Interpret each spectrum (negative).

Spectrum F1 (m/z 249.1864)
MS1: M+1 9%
99.9336:14 172.9516:15 182.9927:13 219.1762:40[C15H23O- loss of CH2O] 235.1708:50[C15H23O2- loss of CH2] 249.1868:100[C16H25O2- precursor]
Result: C16H25O2-; most likely C16H26O2 as [M-H]-. No structure assigned. (p = 0.90). Retention 15.7 min. Collision energy 40.
Ranked candidates for C16H26O2 [M-H]-: 2,6-ditert-butyl-4-(methoxymethyl)phenol, COCc1cc(C(C)(C)C)c(O)c(C(C)(C)C)c1: 31% | other: 69%

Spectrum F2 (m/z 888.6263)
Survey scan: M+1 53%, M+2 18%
84.0137:17 96.9606:96[HO4S-] 101.1393:23 229.0979:20 750.5778:20[C40H80NO11-] 754.0076:20 888.6246:100[C48H90NO11S- precursor]
Result: Likely the lipid SHexCer 42:2;O2 (C48H91NO11S, [M-H]-). (p = 0.72). Retention 15.8 min. Collision energy 40.

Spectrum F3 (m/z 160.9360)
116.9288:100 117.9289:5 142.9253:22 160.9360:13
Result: Likely inorganic or metal-containing ion. (p = 0.80). Retention 15.8 min. Collision energy 40.

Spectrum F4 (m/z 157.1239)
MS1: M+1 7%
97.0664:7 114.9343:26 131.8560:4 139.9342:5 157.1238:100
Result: C9H17O2-; most likely C9H18O2 as [M-H]-. No structure assigned. Retention 15.7 min. Collision energy 40.

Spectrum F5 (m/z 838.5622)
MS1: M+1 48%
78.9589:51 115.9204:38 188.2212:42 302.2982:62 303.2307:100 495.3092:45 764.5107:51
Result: Tentative composition C46H81NO10P-. Retention 15.8 min. Collision energy 40.

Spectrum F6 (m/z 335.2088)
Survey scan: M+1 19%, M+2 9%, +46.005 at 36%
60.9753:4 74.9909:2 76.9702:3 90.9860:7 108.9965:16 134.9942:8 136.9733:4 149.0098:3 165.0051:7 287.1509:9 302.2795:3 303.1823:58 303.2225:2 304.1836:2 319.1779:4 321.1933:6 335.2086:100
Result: Neutral losses: CH4O to 303.1823. Tentative formulas, best first: C16H31O7-, score 0.79. Top candidate: [M-H]- of C16H32O7. Assuming C16H31O7-: main product ions: 321.1933 C15H29O7-, 319.1779 C15H27O7-, 303.1823 C15H27O6-, 287.1509 C14H23O6-, 165.0051 C4H5O7-, 149.0098 C4H5O6-, 136.9733 C2HO7-, 134.9942 C3H3O6-. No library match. Retention 15.8 min. Collision energy 40.

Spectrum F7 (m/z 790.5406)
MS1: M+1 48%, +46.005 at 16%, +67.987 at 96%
78.9594:100[O3P-] 101.1347:23[C7H17-] 216.1549:24 283.2674:52 302.2923:43 327.2320:47[C15H36O5P-] 355.2155:29[C22H29NO3-•] 622.9071:31 673.5366:28[C42H74O4P-] 716.5724:33 745.4290:30 790.5380:42[C45H77NO8P- precursor]
Result: A weak lead: PE 40:6, C45H78NO8P, [M-H]-. (p = 0.59). Retention 15.7 min. Collision energy 40.

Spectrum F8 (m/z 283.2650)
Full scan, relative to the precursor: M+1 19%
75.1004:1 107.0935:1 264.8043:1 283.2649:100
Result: The ion is C18H35O2-. Retention 15.7 min. Collision energy 40.

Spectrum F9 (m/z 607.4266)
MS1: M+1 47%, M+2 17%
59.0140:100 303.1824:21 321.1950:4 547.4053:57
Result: Neutral losses: C2H4O2 to 547.4053. Tentative formulas, best first: C32H63O8S-, score 0.14. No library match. Retention 15.7 min. Collision energy 40.

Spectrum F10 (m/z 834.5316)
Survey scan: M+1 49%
78.9593:100[O3P-] 79.0074:27[C4HNO-•] 84.9385:22 120.9562:23 152.9964:40[C3H6O5P-] 237.9663:26 283.2646:74[C18H35O2-] 312.9275:31 419.2578:53[C21H40O6P-] 697.4548:27
Result: C46H77NO10P-; most likely C46H78NO10P as [M-H]-. No structure assigned. (p = 0.72). Retention 15.7 min. Collision energy 40.

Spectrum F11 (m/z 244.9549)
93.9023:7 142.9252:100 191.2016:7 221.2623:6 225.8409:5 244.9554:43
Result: Likely inorganic or metal-containing ion. (p = 0.65). Retention 15.7 min. Collision energy 40.

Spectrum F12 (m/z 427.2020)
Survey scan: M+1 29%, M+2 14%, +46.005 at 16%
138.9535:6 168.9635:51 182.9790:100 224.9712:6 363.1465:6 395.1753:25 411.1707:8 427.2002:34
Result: Neutral losses: CH4O to 395.1753. Tentative formulas, best first: C18H35O9S-, score 0.28. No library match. Retention 15.7 min. Collision energy 40.

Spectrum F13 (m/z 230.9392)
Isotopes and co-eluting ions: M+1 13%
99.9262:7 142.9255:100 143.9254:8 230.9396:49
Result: Likely inorganic or metal-containing ion. (p = 0.80). Retention 15.8 min. Collision energy 40.

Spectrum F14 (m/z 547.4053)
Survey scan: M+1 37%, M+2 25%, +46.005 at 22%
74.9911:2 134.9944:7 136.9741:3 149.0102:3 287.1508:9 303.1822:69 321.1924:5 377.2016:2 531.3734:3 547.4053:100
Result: Tentative formulas, best first: C30H59O6S-, score 0.31. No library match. Retention 15.7 min. Collision energy 40.

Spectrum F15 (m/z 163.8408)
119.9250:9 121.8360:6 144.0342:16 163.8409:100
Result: Likely inorganic or metal-containing ion. This scan alone may not settle the call. (p = 0.78). Retention 15.8 min. Collision energy 40.

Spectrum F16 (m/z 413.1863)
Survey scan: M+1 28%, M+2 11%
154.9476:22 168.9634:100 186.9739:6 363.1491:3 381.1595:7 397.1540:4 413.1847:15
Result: Tentative formulas, best first: C17H33O9S-, score 0.12. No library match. Retention 15.7 min. Collision energy 40.

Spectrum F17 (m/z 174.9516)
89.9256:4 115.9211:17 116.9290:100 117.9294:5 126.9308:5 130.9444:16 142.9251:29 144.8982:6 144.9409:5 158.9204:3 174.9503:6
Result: Likely inorganic or metal-containing ion. (p = 0.80). Retention 15.7 min. Collision energy 40.

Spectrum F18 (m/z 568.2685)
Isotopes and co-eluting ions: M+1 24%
78.9594:53[O3P-] 152.9958:100[C3H6O5P-] 190.8345:20 302.2779:77 302.3196:38 329.0017:22 481.2374:30[C25H38O7P- loss of C3H5NO2]
Result: Likely the lipid LPS 22:6 (C28H44NO9P, [M-H]-). This scan alone may not settle the call. (p = 0.75). Retention 15.8 min. Collision energy 40.

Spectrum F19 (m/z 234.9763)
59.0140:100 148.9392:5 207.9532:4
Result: Tentative formulas, best first: C6H4ClN2O6-, score 0.13. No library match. Retention 15.7 min. Collision energy 40.

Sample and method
Sample origin: Mus musculus
Instrument: Thermo Q Exactive HF hybrid Orbitrap
This injection: genotype: FMR1 knockout; material: anterior cingulate cortex; chromatography: Reversed phase; Thermo Hypersil GOLD aQ (100 x 2.1mm,1.9um); treatment: KO; sample source: Anterior Cingulate Cortex
Title: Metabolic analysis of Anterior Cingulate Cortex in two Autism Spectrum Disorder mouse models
